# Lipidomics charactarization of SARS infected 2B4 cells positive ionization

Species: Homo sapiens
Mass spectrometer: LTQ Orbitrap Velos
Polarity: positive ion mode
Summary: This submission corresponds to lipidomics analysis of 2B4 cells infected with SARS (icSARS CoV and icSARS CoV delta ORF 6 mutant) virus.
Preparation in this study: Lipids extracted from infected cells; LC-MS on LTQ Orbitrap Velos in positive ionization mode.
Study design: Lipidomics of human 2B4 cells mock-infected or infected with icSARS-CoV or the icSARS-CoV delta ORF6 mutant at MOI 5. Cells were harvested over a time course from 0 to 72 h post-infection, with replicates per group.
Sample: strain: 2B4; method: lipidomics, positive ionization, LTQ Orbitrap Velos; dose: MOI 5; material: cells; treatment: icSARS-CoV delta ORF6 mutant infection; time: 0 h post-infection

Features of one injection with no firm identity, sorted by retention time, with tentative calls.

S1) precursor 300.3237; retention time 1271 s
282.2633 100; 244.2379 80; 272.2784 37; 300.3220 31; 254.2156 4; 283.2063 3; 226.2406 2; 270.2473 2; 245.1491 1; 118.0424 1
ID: Ion formula C19H42NO+; adduct and structure open. A better scan would help confirm this. Some main peaks are unassigned, so the spectrum may be mixed.

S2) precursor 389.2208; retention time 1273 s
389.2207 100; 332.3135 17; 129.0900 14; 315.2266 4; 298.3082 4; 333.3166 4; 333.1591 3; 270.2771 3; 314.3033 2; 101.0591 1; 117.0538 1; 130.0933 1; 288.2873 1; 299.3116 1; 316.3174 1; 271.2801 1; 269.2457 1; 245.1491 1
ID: Losses from the precursor: C4H8 to 333.1591. Low-mass fragments fit 129.0900 C7H13O2+, 117.0538 C5H9O3+, 101.0591 C5H9O2+. No confident formula. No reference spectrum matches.

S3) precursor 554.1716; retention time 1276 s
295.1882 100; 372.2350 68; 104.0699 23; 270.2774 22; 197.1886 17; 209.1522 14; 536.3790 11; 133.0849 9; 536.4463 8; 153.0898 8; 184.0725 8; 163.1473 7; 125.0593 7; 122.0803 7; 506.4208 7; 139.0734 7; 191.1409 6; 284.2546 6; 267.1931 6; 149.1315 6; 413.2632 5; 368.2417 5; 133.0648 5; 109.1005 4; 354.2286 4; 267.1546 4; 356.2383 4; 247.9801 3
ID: Low-mass fragments fit 163.1473 C12H19+, 149.1315 C11H17+, 133.0849 C6H13O3+, 125.0593 C7H9O2+, 122.0803 C4H12NO3+, 104.0699 C4H10NO2+. No confident formula. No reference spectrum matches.

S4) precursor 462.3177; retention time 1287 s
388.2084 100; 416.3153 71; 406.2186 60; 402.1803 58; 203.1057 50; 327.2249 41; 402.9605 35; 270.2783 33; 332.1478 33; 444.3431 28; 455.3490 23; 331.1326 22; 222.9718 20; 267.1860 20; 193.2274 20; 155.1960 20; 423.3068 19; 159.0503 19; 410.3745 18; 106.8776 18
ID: Ion formula probably C27H44NO5+.

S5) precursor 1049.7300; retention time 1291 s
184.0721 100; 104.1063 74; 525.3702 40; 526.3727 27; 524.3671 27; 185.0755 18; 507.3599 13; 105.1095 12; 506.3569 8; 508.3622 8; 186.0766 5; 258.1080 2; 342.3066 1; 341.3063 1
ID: Ion formula probably C52H109N2O14P2+. The selected precursor is its M+2 isotope peak.

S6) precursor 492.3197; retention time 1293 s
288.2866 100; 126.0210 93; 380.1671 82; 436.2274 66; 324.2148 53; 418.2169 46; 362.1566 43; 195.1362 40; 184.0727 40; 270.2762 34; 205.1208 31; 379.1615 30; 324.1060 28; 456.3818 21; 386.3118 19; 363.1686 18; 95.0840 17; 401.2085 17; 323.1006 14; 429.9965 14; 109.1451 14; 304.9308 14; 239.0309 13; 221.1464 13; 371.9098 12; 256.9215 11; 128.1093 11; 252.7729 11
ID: Ion formula probably C28H47NO4P+. This ion alone may not settle the call.

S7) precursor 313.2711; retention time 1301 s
313.2716 100 "precursor"; 257.2456 13 "C16H33O2+ loss of C3H4O"; 95.0850 13 "C7H11+"; 109.1004 10 "C8H13+"; 123.1160 6 "C9H15+ loss of C10H22O3"; 97.1006 5 "C7H13+"; 239.2353 4 "C16H31O+ loss of C3H6O2"; 137.1315 2 "C10H17+ loss of C9H20O3"; 103.0747 2 "C5H11O2+"; 111.1161 2 "C8H15+"; 221.2247 1 "C16H29+ loss of C3H8O3"; 151.1471 1 "C11H19+ loss of C8H18O3"; 117.0901 1 "C6H13O2+ loss of C13H24O"; 268.2611 1; 125.1317 1 "C9H17+ loss of C10H20O3"; 165.1624 1 "C12H21+ loss of C7H16O3"; 207.1003 1; 135.1159 1 "C10H15+ loss of C9H22O3"; 257.1158 1; 131.1055 1 "C7H15O2+ loss of C12H22O"; 187.1681 1 "C11H23O2+ loss of C8H14O"
ID: Probably MG 16:0, C19H38O4, as [M+H-H2O]+.

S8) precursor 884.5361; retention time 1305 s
184.0717 100 "C5H15NO4P+"; 797.4841 8; 339.9980 7; 583.1434 6; 359.3502 6 "C22H47O3+"; 855.0715 6; 707.7892 6; 755.9205 6; 245.0451 6; 555.5400 6; 257.9785 5 "C8H5NO7P+"; 228.2716 5; 316.8427 5; 267.1542 5; 321.8936 5; 504.3756 5 "C27H55NO5P+"; 253.7145 5; 276.3426 5; 276.3220 4
ID: Ion formula probably C50H79NO10P+.

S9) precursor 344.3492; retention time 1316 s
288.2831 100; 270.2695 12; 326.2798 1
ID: Ion formula probably C21H46NO2+. Some main peaks are unassigned, so the spectrum may be mixed.

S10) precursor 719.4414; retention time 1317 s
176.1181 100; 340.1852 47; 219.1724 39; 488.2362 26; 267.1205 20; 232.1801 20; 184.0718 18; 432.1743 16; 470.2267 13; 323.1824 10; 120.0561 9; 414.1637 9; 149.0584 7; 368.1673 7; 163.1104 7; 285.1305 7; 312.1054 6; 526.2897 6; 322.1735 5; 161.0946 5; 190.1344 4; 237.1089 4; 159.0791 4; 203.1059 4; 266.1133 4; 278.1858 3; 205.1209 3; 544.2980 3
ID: Low-mass fragments fit 163.1104 C11H15O+. Candidate ion formulas, none certain: C39H63N2O10+ (97% of fragment height). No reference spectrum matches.

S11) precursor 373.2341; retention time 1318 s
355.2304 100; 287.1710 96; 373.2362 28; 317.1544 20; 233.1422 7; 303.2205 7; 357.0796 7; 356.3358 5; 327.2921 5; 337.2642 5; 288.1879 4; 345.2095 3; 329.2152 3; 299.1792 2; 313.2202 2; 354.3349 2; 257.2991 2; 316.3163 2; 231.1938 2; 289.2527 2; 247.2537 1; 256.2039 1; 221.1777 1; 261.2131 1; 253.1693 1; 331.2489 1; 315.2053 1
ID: Ion formula probably C23H33O4+. A better scan would help confirm this. Some main peaks are unassigned, so the spectrum may be mixed.

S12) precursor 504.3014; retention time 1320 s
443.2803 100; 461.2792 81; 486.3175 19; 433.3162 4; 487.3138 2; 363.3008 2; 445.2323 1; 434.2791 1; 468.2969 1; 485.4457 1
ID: Ion formula C23H48NNaO7P+; adduct and structure open. A better scan would help confirm this. Some main peaks are unassigned, so the spectrum may be mixed.

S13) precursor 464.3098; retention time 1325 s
292.2975 100 "C20H38N+ loss of C3H9O6P"; 310.3080 83 "C20H40NO+ loss of C3H7O5P"; 177.0895 74 "C11H13O2+"; 155.0090 64 "C3H8O5P+"; 427.3147 44; 428.3173 33; 95.0850 10 "C7H11+"; 133.0631 9 "C9H9O+"; 390.2753 8 "C20H41NO4P+ loss of C3H6O2"; 109.1000 7 "C8H13+"; 409.3042 5 "C21H46O5P+ loss of C2HNO"; 98.9834 5 "H4O4P+"; 97.1009 5 "C7H13+"; 171.1365 5 "C10H19O2+"; 366.3350 4 "C23H44NO2+ loss of H3PO4"; 436.3234 4; 121.1014 4; 123.1166 3; 200.8857 3; 308.6970 3; 114.0966 3; 404.0711 3; 150.0939 3; 314.1187 3; 109.0080 3; 196.2072 3; 271.3212 3; 284.8692 3
ID: Likely formula C23H46NO6P ([M+H]+, ion C23H47NO6P+).

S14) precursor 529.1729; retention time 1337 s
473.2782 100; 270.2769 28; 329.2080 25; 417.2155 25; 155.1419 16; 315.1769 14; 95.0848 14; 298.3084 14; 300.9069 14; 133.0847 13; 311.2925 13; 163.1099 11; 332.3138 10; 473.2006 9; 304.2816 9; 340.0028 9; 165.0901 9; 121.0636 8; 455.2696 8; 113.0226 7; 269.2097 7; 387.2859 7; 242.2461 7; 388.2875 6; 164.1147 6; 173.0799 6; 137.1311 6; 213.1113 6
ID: Low-mass fragments fit 165.0901 C10H13O2+, 155.1419 C10H19O+, 137.1311 C10H17+, 133.0847 C6H13O3+, 121.0636 C8H9O+, 113.0226 C5H5O3+, 95.0848 C7H11+. No confident formula. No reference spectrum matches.

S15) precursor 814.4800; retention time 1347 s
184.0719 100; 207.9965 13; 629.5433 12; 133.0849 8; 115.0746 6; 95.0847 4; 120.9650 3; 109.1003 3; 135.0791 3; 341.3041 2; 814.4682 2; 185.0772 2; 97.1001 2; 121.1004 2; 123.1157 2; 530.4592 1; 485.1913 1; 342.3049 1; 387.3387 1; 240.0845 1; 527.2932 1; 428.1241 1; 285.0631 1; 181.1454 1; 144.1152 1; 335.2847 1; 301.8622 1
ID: Low-mass fragments fit 133.0849 C6H13O3+, 115.0746 C6H11O2+. No confident formula. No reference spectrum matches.
